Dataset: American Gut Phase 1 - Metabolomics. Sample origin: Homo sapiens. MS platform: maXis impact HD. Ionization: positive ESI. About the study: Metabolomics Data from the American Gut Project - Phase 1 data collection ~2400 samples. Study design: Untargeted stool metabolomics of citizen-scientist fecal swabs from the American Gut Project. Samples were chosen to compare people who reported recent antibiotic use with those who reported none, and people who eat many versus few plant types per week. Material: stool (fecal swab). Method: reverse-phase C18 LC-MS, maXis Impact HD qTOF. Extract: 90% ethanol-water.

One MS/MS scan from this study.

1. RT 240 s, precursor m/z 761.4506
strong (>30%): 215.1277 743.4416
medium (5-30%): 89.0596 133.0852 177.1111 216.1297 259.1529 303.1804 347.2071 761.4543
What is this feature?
Likely formula C35H68O17 ([M+H]+, ion C35H69O17+). This scan alone may not settle the call.
Assigned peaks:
m/z 761.4543 C35H69O17+ (precursor)
m/z 743.4416 C35H67O16+ (loss of H2O)
m/z 347.2071 C17H31O7+
m/z 303.1804 C15H27O6+
m/z 259.1529 C13H23O5+
m/z 215.1277 C11H19O4+
m/z 89.0596 C4H9O2+
Ranked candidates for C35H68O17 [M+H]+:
O=C(O)CCCCCCCC(=O)OCCOCCOCCOCCOCCOCCOCCOCCOCCOCCOCCOCCOCCO (in silico), p=0.15
not listed, p=0.85
